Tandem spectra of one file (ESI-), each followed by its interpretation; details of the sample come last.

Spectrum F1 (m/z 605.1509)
269.0399 999
311.1637 50
443.1497 61
473.1818 325 C25H29O9-
545.2556 307
563.2479 676
ID: Best ion formula, uncertain: C28H29O15-. A better scan would help confirm this. Observed at 49.1 min. Collision energy 35.

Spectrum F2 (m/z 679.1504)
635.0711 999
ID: Best ion formula, uncertain: C30H31O18-. A better scan would help confirm this. Much of the strong signal is not assigned to this ion. Observed at 49.3 min. Collision energy 35.

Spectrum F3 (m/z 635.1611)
284.0991 213
299.0982 999 C10H19O10-
341.1577 47
575.1879 80
593.2083 148
ID: Best ion formula, uncertain: C29H31O16-. A better scan would help confirm this. Observed at 49.3 min. Collision energy 35.

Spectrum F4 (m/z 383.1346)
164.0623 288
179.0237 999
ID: Best ion formula, uncertain: C18H23O9-. A better scan would help confirm this. Much of the strong signal is not assigned to this ion. Observed at 49.3 min. Collision energy 35.

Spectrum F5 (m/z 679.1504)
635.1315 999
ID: Best ion formula, uncertain: C30H31O18-. A better scan would help confirm this. Observed at 49.3 min. Collision energy 35.

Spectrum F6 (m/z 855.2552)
383.1729 999 C19H27O8-
485.3163 51
645.5793 76
651.4172 43
652.4062 45
678.4060 56
679.2536 47
693.5465 83
801.2071 57 C34H41O22- (C4H6 lost)
810.4652 193
822.5729 56
823.4296 76
837.3683 62
845.5235 41
ID: Best ion formula, uncertain: C38H47O22-. Observed at 49.5 min. Collision energy 35.

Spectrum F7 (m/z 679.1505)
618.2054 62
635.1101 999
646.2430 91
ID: Best ion formula, uncertain: C30H31O18-. A better scan would help confirm this. Much of the strong signal is not assigned to this ion. Observed at 49.7 min. Collision energy 35.

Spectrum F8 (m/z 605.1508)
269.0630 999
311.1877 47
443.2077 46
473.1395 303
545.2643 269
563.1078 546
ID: The ion is C28H29O15-. A better scan would help confirm this. Observed at 49.7 min. Collision energy 35.

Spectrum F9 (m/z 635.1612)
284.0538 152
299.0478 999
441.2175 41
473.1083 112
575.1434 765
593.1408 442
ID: Best ion formula, uncertain: C29H31O16-. A better scan would help confirm this. Observed at 49.7 min. Collision energy 35.

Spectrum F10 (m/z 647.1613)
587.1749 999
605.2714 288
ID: The ion is C30H31O16-. A better scan would help confirm this. Observed at 49.8 min. Collision energy 35.

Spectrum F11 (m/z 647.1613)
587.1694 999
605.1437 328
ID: The ion is C30H31O16-. A better scan would help confirm this. Much of the strong signal is not assigned to this ion. Observed at 49.8 min. Collision energy 35.

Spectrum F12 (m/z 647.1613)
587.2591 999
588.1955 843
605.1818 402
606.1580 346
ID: The ion is C30H31O16-. A better scan would help confirm this. Much of the strong signal is not assigned to this ion. Observed at 49.8 min. Collision energy 35.

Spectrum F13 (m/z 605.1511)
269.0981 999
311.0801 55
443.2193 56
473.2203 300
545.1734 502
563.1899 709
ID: Best ion formula, uncertain: C28H29O15-. A better scan would help confirm this. Much of the strong signal is not assigned to this ion. Observed at 50.0 min. Collision energy 35.

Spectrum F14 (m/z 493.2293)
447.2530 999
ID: Best ion formula, uncertain: C22H37O12-. A better scan would help confirm this. Much of the strong signal is not assigned to this ion. Observed at 50.1 min. Collision energy 35.

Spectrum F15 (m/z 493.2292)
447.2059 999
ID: Best ion formula, uncertain: C22H37O12-. A better scan would help confirm this. Much of the strong signal is not assigned to this ion. Observed at 50.1 min. Collision energy 35.

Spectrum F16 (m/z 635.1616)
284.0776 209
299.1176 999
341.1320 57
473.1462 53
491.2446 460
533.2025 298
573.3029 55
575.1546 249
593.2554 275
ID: Best ion formula, uncertain: C29H31O16-. A better scan would help confirm this. Much of the strong signal is not assigned to this ion. Observed at 50.1 min. Collision energy 35.

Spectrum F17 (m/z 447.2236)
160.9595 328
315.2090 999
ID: Best ion formula, uncertain: C21H35O10-. Another ion of the same compound would help confirm this. Much of the strong signal is not assigned to this ion. Observed at 50.2 min. Collision energy 35.

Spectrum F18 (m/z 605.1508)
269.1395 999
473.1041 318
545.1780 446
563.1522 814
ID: The ion is C28H29O15-. A better scan would help confirm this. Much of the strong signal is not assigned to this ion. Observed at 50.4 min. Collision energy 35.

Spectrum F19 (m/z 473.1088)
268.0583 375 C12H12O7-•
269.0810 999 C16H13O4-
311.1928 76
ID: Best ion formula, uncertain: C23H21O11-. May be an in-source fragment. Observed at 50.5 min. Collision energy 35.

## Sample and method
Listed for the study as a whole: Petroselinum crispum, blank sample
Mass spectrometer: LTQ-FT (Thermo Fisher Scientific)
This injection: cultivar: Paramount; organism: Petroselinum crispum; treatment: greenhouse grown; tissue: shoot
Study: LC-MS analysis of parsley
Repository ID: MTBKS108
